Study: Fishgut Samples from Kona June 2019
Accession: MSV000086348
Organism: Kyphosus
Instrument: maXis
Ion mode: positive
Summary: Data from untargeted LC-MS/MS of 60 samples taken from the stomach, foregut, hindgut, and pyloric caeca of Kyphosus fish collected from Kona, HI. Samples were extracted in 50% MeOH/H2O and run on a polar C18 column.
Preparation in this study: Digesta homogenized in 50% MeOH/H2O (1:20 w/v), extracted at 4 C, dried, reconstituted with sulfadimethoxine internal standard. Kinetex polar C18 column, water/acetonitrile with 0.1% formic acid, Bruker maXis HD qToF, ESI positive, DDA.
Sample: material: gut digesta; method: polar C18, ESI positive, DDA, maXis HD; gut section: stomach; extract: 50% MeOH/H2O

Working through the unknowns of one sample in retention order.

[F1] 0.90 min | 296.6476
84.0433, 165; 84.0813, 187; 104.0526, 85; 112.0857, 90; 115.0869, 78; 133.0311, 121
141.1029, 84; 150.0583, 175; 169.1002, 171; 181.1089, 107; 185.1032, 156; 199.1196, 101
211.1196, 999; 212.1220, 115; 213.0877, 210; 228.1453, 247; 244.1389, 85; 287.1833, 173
Low-mass fragments fit 84.0813 C5H10N+.

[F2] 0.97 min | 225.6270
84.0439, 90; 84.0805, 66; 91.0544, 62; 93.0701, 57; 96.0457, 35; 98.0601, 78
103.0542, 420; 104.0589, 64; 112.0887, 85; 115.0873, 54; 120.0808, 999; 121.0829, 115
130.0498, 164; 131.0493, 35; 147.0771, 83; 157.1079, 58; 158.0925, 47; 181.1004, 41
No confident match or formula.

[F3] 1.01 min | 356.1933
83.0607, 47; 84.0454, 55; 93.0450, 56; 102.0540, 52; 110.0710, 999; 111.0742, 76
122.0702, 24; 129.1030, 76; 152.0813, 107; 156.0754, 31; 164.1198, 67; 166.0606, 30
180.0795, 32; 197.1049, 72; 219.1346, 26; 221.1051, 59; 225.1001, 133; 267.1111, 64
[M+H]+ of C15H25N5O5; a weak lead is CCC(C)C(NC(=O)C(CO)NC(=O)C(N)Cc1cnc[nH]1)C(=O)O or something close to it. Estimated probability 0.51.
Assigned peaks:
  83.0607 = C4H7N2+
  84.0454 = C4H6NO+
  93.0450 = C5H5N2+
  110.0710 = C5H8N3+
  152.0813 = C7H10N3O+

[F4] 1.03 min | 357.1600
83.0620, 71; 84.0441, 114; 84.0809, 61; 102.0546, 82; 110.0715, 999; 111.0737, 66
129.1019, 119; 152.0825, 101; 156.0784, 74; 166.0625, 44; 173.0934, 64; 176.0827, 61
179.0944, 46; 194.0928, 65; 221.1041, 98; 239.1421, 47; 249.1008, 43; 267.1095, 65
Low-mass fragments fit 102.0546 C4H8NO2+, 84.0809 C5H10N+, 84.0441 C4H6NO+.

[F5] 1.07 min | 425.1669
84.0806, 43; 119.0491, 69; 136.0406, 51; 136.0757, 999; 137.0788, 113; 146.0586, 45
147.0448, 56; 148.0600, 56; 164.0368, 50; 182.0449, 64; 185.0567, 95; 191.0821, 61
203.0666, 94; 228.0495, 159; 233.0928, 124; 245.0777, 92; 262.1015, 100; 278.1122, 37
[M+H]+ of C18H24N4O8; a weak lead is Tyr-Asn-Glu, NC(=O)CC(NC(=O)C(N)Cc1ccc(O)cc1)C(=O)NC(CCC(=O)O)C(=O)O or something close to it. Estimated probability 0.56.
Possible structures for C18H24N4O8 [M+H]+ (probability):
  Tyr-Asn-Glu, NC(=O)CC(NC(=O)C(N)Cc1ccc(O)cc1)C(=O)NC(CCC(=O)O)C(=O)O (56%)
  other (44%)
Assigned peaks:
  84.0806 = C5H10N+
  119.0491 = C8H7O+
  136.0757 = C8H10NO+
  147.0448 = C9H7O2+
  148.0600 = C5H10NO4+
  182.0449 = C8H8NO4+
  185.0567 = C7H9N2O4+
  191.0821 = C10H11N2O2+
  203.0666 = C7H11N2O5+
  233.0928 = C12H13N2O3+
  245.0777 = C9H13N2O6+

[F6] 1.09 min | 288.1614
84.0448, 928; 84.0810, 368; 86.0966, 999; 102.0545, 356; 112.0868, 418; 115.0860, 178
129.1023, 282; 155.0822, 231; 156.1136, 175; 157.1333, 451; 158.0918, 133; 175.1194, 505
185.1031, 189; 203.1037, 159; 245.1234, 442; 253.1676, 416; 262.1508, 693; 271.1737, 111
Low-mass fragments fit 102.0545 C4H8NO2+, 86.0966 C5H12N+, 84.0810 C5H10N+, 84.0448 C4H6NO+.

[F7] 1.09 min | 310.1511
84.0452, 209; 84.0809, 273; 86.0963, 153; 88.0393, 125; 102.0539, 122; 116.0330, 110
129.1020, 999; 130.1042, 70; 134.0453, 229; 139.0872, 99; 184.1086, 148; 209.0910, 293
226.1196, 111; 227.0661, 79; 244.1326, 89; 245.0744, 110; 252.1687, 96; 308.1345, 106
Tentative formulas, best first: C13H20N5O4+ (score 0.30, explains 82%). Low-mass fragments fit 139.0872 C7H11N2O+, 88.0393 C3H6NO2+, 86.0963 C5H12N+, 84.0809 C5H10N+, 84.0452 C4H6NO+.

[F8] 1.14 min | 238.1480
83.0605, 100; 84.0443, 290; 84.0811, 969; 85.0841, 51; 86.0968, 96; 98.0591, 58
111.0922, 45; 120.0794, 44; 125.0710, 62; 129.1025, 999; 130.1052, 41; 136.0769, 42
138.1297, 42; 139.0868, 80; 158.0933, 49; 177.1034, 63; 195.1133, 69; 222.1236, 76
Low-mass fragments fit 86.0968 C5H12N+.
